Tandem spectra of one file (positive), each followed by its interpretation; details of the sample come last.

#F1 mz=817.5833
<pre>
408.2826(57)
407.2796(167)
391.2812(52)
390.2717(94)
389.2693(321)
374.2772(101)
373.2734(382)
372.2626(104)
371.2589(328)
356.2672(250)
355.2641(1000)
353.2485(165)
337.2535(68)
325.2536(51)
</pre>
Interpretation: Composition C48H81O10+; not identified further. Eluted at 4.7 min.

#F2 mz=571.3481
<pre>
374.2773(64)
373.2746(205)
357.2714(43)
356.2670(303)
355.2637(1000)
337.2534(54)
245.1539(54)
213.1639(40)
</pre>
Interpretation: Composition C30H51O10+; not identified further. Much of the strong signal is not assigned to this ion. Eluted at 4.8 min.

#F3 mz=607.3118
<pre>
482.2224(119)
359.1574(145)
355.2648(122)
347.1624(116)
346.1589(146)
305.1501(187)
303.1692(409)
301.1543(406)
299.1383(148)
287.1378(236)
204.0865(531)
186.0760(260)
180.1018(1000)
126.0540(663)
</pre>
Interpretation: Best ion formula, uncertain: C33H43N4O7+. Class: Tetrapyrroles and derivatives. This scan alone may not settle the call. (p = 0.87). Eluted at 4.9 min.
Assigned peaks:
- m/z 126.0540 C6H8NO2+
- m/z 180.1018 C10H14NO2+
- m/z 186.0760 C8H12NO4+
- m/z 204.0865 C8H14NO5+
- m/z 299.1383 C17H19N2O3+
- m/z 301.1543 C17H21N2O3+
- m/z 303.1692 C17H23N2O3+
- m/z 305.1501 C16H21N2O4+
- m/z 347.1624 C21H21N3O2+•

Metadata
Organism or sample type: Acinonyx jubatus
Instrument: maXis
Sample metadata: material: feces; treatment: original diet (Special Beef); method: C18 positive ESI maXis; health: healthy
Data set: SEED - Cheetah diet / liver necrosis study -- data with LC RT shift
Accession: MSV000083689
